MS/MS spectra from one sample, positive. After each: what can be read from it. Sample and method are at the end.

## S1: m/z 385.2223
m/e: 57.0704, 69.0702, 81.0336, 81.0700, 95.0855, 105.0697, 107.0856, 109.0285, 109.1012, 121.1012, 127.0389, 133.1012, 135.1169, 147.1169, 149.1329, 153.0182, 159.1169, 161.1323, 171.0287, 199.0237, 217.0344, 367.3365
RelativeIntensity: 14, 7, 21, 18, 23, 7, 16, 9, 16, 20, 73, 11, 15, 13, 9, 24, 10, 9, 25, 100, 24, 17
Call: C20H33O7+; most likely C20H32O7 as [M+H]+. No structure assigned. Estimated probability 0.82. Elutes at 483 s.
Peak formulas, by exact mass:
- 217.0344: C8H9O7+
- 199.0237: C8H7O6+
- 171.0287: C7H7O5+
- 161.1323: C12H17+
- 159.1169: C12H15+
- 153.0182: C7H5O4+
- 149.1329: C11H17+
- 147.1169: C11H15+
- 135.1169: C10H15+
- 133.1012: C10H13+
- 127.0389: C6H7O3+
- 121.1012: C9H13+
- 109.1012: C8H13+
- 109.0285: C6H5O2+
- 107.0856: C8H11+
- 105.0697: C8H9+
- 95.0855: C7H11+
- 81.0700: C6H9+
- 81.0336: C5H5O+
- 69.0702: C5H9+
- 57.0704: C4H9+

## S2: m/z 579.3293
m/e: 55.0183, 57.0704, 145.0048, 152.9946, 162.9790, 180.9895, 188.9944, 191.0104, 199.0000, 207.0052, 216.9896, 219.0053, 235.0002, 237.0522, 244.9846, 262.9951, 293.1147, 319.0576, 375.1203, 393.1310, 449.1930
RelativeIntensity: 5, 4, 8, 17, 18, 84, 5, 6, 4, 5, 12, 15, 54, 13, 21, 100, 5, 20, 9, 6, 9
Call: C28H52O10P+; most likely C28H51O10P as [M+H]+. No structure assigned. Estimated probability 0.86. Elutes at 485 s.
Structure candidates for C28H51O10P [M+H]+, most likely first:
- CCCCOC(=O)CC(C(=O)OCCCC)P(=O)(OCCCC)C(CC(=O)OCCCC)C(=O)OCCCC (in silico): 0.18
- not listed: 0.82
Peak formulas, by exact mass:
- 449.1930: C20H34O9P+
- 393.1310: C16H26O9P+
- 293.1147: C12H22O6P+
- 262.9951: C8H8O8P+
- 244.9846: C8H6O7P+
- 237.0522: C8H14O6P+
- 235.0002: C7H8O7P+
- 219.0053: C7H8O6P+
- 216.9896: C7H6O6P+
- 207.0052: C6H8O6P+
- 199.0000: C4H8O7P+
- 191.0104: C6H8O5P+
- 188.9944: C6H6O5P+
- 180.9895: C4H6O6P+
- 162.9790: C4H4O5P+
- 152.9946: C3H6O5P+
- 145.0048: C5H6O3P+
- 57.0704: C4H9+
- 55.0183: C3H3O+

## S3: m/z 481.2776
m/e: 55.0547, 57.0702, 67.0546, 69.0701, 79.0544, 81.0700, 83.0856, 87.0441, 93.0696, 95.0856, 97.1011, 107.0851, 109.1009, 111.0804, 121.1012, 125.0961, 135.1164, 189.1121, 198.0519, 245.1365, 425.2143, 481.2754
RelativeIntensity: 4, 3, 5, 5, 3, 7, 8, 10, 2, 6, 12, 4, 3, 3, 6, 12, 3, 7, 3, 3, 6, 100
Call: C24H42NaO8+; most likely C24H42O8 as [M+Na]+. No structure assigned. Class: Carboxylic acids and derivatives. This ion alone may not settle the call. Estimated probability 0.83. Elutes at 485 s.
Peak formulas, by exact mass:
- 481.2754: C24H42NaO8+ precursor
- 425.2143: C20H34NaO8+ loss of C4H8
- 245.1365: C10H22NaO5+
- 198.0519: C9H10O5+•
- 189.1121: C9H17O4+
- 135.1164: C10H15+
- 125.0961: C8H13O+
- 121.1012: C9H13+
- 111.0804: C7H11O+
- 109.1009: C8H13+
- 107.0851: C8H11+
- 97.1011: C7H13+
- 95.0856: C7H11+
- 93.0696: C7H9+
- 87.0441: C4H7O2+
- 83.0856: C6H11+
- 81.0700: C6H9+
- 79.0544: C6H7+
- 69.0701: C5H9+
- 67.0546: C5H7+
- 57.0702: C4H9+
- 55.0547: C4H7+

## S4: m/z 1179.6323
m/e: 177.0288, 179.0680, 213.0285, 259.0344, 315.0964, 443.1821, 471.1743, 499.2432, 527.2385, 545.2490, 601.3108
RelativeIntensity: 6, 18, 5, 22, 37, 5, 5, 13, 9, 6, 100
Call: Best ion formula, uncertain: C56H102NaO20P2+. This ion alone may not settle the call. Much of the strong signal is not assigned to this ion. Elutes at 485 s.

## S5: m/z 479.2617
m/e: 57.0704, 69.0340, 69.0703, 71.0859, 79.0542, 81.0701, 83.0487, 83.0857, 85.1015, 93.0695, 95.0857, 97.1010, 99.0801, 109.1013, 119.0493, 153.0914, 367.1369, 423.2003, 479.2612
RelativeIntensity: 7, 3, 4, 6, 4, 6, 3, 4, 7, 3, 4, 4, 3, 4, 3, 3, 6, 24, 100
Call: Best ion formula, uncertain: C24H40NaO8+. A better scan would help confirm this. Estimated probability 0.79. Elutes at 488 s.
Peak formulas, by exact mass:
- 479.2612: C24H40NaO8+ precursor
- 367.1369: C16H24NaO8+
- 153.0914: C9H13O2+
- 119.0493: C8H7O+
- 109.1013: C8H13+
- 99.0801: C6H11O+
- 97.1010: C7H13+
- 95.0857: C7H11+
- 93.0695: C7H9+
- 85.1015: C6H13+
- 83.0857: C6H11+
- 83.0487: C5H7O+
- 81.0701: C6H9+
- 79.0542: C6H7+
- 71.0859: C5H11+
- 69.0703: C5H9+
- 69.0340: C4H5O+
- 57.0704: C4H9+

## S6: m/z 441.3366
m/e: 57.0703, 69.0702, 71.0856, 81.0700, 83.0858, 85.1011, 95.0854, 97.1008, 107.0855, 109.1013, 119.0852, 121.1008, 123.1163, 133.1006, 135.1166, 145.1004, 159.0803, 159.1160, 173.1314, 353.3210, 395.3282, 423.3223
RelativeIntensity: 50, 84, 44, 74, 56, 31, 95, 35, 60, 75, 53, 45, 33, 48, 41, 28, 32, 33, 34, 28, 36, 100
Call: Composition C29H45O3+; not identified further. Estimated probability 0.96. Elutes at 488 s.
Structure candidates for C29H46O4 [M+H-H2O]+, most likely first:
- CCC(CCC(C)C1CCC2C3CC=C4C(=O)C(O)(C(=O)OC)CC4C3CCC12C)C(C)C: 0.07
- CC(=O)OC1C=C2OC(=O)CC3C(CCC4(C)C(C(C)CCCC(C)C)CCC34)C2(C)CC1: 0.04
- CC(C)CCCC(C)C1CCC2C3C(=O)C=C4CC(O)(CC(=O)O)CCC4(C)C3CCC12C: 0.04
- not listed: 0.85
Peak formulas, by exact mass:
- 353.3210: C26H41+ loss of C3H4O3
- 159.1160: C12H15+
- 159.0803: C11H11O+
- 145.1004: C11H13+
- 135.1166: C10H15+
- 133.1006: C10H13+
- 123.1163: C9H15+
- 121.1008: C9H13+
- 119.0852: C9H11+
- 109.1013: C8H13+
- 107.0855: C8H11+
- 97.1008: C7H13+
- 95.0854: C7H11+
- 85.1011: C6H13+
- 83.0858: C6H11+
- 81.0700: C6H9+
- 71.0856: C5H11+
- 69.0702: C5H9+
- 57.0703: C4H9+

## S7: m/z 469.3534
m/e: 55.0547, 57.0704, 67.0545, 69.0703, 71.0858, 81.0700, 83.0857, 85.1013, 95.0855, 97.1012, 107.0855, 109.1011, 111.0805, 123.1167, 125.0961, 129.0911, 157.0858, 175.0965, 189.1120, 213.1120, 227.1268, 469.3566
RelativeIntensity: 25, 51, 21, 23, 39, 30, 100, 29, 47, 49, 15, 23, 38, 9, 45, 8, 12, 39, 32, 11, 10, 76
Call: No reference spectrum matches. Candidate ion formulas, none certain: C27H49O6+ (97% of fragment height). Top candidate: [M+H]+ of C27H48O6. If C27H49O6+: main product ions: 227.1268 C12H19O4+, 213.1120 C11H17O4+, 189.1120 C9H17O4+, 175.0965 C8H15O4+, 157.0858 C8H13O3+, 129.0911 C7H13O2+, 125.0961 C8H13O+, 123.1167 C9H15+, 111.0805 C7H11O+, 109.1011 C8H13+, 107.0855 C8H11+, 97.1012 C7H13+, 95.0855 C7H11+, 85.1013 C6H13+, 83.0857 C6H11+, 81.0700 C6H9+, 71.0858 C5H11+, 69.0703 C5H9+, 67.0545 C5H7+, 57.0704 C4H9+, 55.0547 C4H7+. Elutes at 493 s.

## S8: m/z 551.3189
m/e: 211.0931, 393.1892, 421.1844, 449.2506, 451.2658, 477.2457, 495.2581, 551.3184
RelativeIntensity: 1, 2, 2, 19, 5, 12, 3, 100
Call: C28H48NaO9+; most likely C28H48O9 as [M+Na]+. No structure assigned. This ion alone may not settle the call. Estimated probability 0.81. Elutes at 495 s.
Peak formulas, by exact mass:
- 551.3184: C28H48NaO9+ precursor
- 477.2457: C24H38NaO8+ loss of C4H10O
- 451.2658: C23H40NaO7+
- 449.2506: C23H38NaO7+
- 421.1844: C20H30NaO8+
- 393.1892: C19H30NaO7+
- 211.0931: C9H16NaO4+

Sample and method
Source given for the study: environmental samples
MS platform: Q Exactive
Preparation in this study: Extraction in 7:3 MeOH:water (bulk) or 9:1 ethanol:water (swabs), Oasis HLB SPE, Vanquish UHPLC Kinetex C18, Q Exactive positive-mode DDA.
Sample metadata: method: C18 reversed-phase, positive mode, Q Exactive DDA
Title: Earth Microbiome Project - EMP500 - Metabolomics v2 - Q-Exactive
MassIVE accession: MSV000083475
